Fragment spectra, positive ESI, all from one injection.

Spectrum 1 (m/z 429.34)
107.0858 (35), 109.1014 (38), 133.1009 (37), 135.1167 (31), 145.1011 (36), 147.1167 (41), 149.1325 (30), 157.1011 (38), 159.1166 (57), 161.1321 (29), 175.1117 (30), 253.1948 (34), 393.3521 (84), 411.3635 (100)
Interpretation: Small ions: 161.1321 C12H17+, 159.1166 C12H15+, 157.1011 C12H13+, 149.1325 C11H17+, 147.1167 C11H15+, 145.1011 C11H13+, 135.1167 C10H15+, 133.1009 C10H13+, 109.1014 C8H13+, 107.0858 C8H11+. Eluted at 6.7 min.

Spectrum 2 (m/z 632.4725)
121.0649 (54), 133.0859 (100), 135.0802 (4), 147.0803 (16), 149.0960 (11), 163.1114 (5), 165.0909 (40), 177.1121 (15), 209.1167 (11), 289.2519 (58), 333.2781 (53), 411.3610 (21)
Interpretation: Small ions: 163.1114 C11H15O+, 149.0960 C10H13O+, 133.0859 C6H13O3+, 121.0649 C8H9O+. Eluted at 6.5 min.

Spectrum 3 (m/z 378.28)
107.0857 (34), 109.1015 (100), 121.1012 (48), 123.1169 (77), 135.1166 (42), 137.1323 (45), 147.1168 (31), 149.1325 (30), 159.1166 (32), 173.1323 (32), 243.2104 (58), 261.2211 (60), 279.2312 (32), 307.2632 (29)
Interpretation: Small ions: 173.1323 C13H17+, 159.1166 C12H15+, 149.1325 C11H17+, 147.1168 C11H15+, 137.1323 C10H17+, 135.1166 C10H15+, 123.1169 C9H15+, 109.1015 C8H13+, 107.0857 C8H11+. Eluted at 6.7 min.

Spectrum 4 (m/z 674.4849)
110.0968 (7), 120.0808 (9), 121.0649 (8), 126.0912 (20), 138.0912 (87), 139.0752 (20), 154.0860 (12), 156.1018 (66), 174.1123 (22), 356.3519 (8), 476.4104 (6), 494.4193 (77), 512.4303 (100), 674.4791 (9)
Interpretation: Small ions: 174.1123 C8H16NO3+, 156.1018 C8H14NO2+, 154.0860 C8H12NO2+, 138.0912 C8H12NO+, 126.0912 C7H12NO+, 121.0649 C8H9O+, 120.0808 C8H10N+, 110.0968 C7H12N+. Eluted at 6.7 min.

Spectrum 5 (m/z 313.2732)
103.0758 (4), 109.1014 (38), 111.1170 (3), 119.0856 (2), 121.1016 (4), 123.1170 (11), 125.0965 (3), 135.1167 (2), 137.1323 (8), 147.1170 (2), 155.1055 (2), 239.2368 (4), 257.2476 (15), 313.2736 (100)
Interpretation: Small ions: 137.1323 C10H17+, 125.0965 C8H13O+, 123.1170 C9H15+, 111.1170 C8H15+, 109.1014 C8H13+, 103.0758 C5H11O2+. Eluted at 6.5 min.

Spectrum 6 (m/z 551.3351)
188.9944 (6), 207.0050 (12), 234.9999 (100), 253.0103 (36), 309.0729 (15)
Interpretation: Not annotated. Eluted at 6.8 min.

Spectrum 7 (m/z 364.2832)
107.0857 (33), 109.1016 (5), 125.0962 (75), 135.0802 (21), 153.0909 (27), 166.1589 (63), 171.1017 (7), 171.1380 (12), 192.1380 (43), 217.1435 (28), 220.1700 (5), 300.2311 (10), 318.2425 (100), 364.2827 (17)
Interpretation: Small ions: 171.1380 C10H19O2+, 171.1017 C9H15O3+, 166.1589 C11H20N+, 135.0802 C9H11O+, 125.0962 C8H13O+, 107.0857 C8H11+. Eluted at 6.9 min.

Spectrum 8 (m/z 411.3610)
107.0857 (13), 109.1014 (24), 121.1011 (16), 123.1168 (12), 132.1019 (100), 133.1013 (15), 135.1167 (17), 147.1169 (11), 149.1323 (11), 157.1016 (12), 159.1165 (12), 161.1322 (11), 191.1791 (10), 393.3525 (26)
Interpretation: Small ions: 161.1322 C12H17+, 159.1165 C12H15+, 157.1016 C12H13+, 149.1323 C11H17+, 147.1169 C11H15+, 135.1167 C10H15+, 133.1013 C10H13+, 132.1019 C6H14NO2+, 123.1168 C9H15+, 109.1014 C8H13+, 107.0857 C8H11+. Eluted at 6.9 min.

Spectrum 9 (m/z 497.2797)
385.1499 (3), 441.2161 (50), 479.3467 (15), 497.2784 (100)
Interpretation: Unknown. Eluted at 6.9 min.

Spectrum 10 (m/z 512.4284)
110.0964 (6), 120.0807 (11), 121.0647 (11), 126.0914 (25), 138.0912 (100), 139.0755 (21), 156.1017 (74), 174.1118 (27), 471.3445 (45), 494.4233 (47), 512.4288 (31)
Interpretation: Small ions: 156.1017 C8H14NO2+, 138.0912 C8H12NO+, 126.0914 C7H12NO+, 121.0647 C8H9O+, 120.0807 C8H10N+, 110.0964 C7H12N+. Eluted at 6.7 min.

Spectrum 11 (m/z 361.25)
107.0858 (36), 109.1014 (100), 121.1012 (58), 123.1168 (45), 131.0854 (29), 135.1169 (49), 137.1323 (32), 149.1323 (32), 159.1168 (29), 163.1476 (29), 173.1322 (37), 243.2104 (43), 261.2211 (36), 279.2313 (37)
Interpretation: Small ions: 173.1322 C13H17+, 163.1476 C12H19+, 159.1168 C12H15+, 149.1323 C11H17+, 137.1323 C10H17+, 135.1169 C10H15+, 131.0854 C10H11+, 123.1168 C9H15+, 109.1014 C8H13+, 107.0858 C8H11+. Eluted at 6.7 min.

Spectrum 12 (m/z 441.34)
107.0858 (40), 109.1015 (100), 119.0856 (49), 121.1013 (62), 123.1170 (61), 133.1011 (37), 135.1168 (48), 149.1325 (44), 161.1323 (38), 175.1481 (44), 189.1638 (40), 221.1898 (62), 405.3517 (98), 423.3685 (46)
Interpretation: Tentative composition C25H46NO5+. Eluted at 6.8 min.

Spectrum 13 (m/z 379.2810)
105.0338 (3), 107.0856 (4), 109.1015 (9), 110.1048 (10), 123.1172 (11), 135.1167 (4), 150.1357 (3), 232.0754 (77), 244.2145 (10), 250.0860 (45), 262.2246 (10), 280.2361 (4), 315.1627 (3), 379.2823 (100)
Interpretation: Small ions: 135.1167 C10H15+, 123.1172 C9H15+, 109.1015 C8H13+. Eluted at 6.6 min.

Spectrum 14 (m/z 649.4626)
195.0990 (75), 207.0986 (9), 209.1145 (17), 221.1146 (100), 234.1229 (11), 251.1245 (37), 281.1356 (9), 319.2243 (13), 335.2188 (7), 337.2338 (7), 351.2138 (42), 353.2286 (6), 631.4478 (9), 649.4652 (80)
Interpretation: No annotation. Eluted at 6.7 min.

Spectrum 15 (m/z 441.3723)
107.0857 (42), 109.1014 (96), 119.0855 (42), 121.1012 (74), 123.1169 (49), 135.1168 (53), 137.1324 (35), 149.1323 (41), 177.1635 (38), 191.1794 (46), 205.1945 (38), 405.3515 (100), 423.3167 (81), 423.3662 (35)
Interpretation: Small ions: 149.1323 C11H17+, 137.1324 C10H17+, 135.1168 C10H15+, 123.1169 C9H15+, 119.0855 C9H11+, 109.1014 C8H13+, 107.0857 C8H11+. Eluted at 6.8 min.

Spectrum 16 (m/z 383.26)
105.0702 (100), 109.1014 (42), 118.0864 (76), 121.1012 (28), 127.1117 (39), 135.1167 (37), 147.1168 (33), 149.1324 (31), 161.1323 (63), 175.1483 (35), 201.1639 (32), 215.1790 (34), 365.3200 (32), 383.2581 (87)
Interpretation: Small ions: 161.1323 C12H17+, 149.1324 C11H17+, 147.1168 C11H15+, 135.1167 C10H15+, 127.1117 C8H15O+, 118.0864 C5H12NO2+, 109.1014 C8H13+, 105.0702 C8H9+. Eluted at 6.8 min.

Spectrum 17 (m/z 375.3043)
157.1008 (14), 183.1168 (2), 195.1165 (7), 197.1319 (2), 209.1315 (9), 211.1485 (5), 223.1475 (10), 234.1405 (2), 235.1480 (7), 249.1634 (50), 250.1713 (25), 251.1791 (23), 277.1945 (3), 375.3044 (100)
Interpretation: Small ions: 157.1008 C12H13+. Eluted at 6.5 min.

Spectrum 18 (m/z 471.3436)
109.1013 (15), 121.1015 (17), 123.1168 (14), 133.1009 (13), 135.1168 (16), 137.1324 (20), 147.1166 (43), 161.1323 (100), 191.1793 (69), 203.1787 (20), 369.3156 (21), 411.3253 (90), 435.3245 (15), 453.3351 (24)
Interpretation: Small ions: 161.1323 C12H17+, 147.1166 C11H15+, 137.1324 C10H17+, 135.1168 C10H15+, 133.1009 C10H13+, 123.1168 C9H15+, 109.1013 C8H13+. Eluted at 6.5 min.

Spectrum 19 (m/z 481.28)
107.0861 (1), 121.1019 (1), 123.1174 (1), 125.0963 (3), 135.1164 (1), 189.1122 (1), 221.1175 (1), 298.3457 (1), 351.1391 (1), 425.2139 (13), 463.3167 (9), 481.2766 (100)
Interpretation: Small ions: 125.0963 C8H13O+, 123.1174 C9H15+, 107.0861 C8H11+. Eluted at 6.8 min.

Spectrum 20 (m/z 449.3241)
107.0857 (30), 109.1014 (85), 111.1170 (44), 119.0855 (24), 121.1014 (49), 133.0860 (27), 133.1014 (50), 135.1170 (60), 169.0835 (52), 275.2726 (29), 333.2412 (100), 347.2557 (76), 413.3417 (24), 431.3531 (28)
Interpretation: Small ions: 135.1170 C10H15+, 133.1014 C10H13+, 133.0860 C6H13O3+, 119.0855 C9H11+, 111.1170 C8H15+, 109.1014 C8H13+, 107.0857 C8H11+. Eluted at 6.9 min.

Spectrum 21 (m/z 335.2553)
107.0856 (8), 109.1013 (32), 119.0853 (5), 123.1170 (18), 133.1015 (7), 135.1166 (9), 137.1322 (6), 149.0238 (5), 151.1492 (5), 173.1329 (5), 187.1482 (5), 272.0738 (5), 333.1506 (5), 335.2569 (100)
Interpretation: Small ions: 137.1322 C10H17+, 135.1166 C10H15+, 133.1015 C10H13+, 123.1170 C9H15+, 119.0853 C9H11+, 109.1013 C8H13+, 107.0856 C8H11+. Eluted at 6.9 min.

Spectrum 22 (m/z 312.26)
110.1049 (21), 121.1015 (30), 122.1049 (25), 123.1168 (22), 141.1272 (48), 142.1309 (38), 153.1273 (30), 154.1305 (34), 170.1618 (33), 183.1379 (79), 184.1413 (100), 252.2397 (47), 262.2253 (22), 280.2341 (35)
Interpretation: Not annotated. Eluted at 6.6 min.

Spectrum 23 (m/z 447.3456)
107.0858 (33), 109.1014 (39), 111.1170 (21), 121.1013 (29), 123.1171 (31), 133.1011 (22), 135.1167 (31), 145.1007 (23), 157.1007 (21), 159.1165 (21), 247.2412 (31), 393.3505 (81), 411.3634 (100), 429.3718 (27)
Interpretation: Small ions: 159.1165 C12H15+, 157.1007 C12H13+, 145.1007 C11H13+, 135.1167 C10H15+, 133.1011 C10H13+, 123.1171 C9H15+, 111.1170 C8H15+, 109.1014 C8H13+, 107.0858 C8H11+. Eluted at 6.6 min.

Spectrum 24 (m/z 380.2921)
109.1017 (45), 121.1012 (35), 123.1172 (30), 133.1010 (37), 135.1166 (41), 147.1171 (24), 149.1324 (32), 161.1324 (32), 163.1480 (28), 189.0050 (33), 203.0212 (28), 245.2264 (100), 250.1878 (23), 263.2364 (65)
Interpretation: Small ions: 163.1480 C12H19+, 161.1324 C12H17+, 149.1324 C11H17+, 147.1171 C11H15+, 135.1166 C10H15+, 133.1010 C10H13+, 123.1172 C9H15+, 109.1017 C8H13+. Eluted at 7.0 min.

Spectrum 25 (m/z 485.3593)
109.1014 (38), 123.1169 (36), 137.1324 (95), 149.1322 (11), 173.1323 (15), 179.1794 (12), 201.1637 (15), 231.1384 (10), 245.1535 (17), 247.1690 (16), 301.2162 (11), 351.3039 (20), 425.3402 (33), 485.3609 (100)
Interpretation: Small ions: 173.1323 C13H17+, 149.1322 C11H17+, 137.1324 C10H17+, 123.1169 C9H15+, 109.1014 C8H13+. Eluted at 7.0 min.

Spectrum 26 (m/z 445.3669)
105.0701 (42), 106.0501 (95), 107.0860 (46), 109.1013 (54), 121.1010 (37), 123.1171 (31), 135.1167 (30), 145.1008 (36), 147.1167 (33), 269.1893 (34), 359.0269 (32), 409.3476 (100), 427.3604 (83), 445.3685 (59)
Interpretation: Small ions: 147.1167 C11H15+, 145.1008 C11H13+, 135.1167 C10H15+, 123.1171 C9H15+, 109.1013 C8H13+, 107.0860 C8H11+, 106.0501 C3H8NO3+, 105.0701 C8H9+. Eluted at 6.6 min.

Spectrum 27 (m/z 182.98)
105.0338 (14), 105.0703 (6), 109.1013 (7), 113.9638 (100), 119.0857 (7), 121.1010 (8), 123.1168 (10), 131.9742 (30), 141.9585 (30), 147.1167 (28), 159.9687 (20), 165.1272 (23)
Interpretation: Reads as inorganic or metal-containing ion. This scan alone may not settle the call. Eluted at 6.6 min.

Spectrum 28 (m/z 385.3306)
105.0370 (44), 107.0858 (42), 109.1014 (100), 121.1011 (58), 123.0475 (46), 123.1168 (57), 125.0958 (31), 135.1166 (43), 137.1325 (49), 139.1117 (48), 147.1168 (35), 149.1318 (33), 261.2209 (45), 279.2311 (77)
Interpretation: Small ions: 149.1318 C11H17+, 147.1168 C11H15+, 139.1117 C9H15O+, 137.1325 C10H17+, 135.1166 C10H15+, 125.0958 C8H13O+, 123.1168 C9H15+, 109.1014 C8H13+, 107.0858 C8H11+. Eluted at 6.6 min.

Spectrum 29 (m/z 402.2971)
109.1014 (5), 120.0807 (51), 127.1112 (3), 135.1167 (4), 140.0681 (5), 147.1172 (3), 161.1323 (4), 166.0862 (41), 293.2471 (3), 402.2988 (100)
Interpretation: Small ions: 161.1323 C12H17+, 147.1172 C11H15+, 135.1167 C10H15+, 120.0807 C8H10N+, 109.1014 C8H13+. Eluted at 6.5 min.

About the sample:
Organisms in the study include: Homo sapiens, Felis catus
MS platform: qExactive
Preparation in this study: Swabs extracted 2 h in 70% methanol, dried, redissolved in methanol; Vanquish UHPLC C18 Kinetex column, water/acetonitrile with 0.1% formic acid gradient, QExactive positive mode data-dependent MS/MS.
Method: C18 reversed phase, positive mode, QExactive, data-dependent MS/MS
Extract: 70% methanol swab extract
Title: Fermentation Festival Samples GNPS
Repository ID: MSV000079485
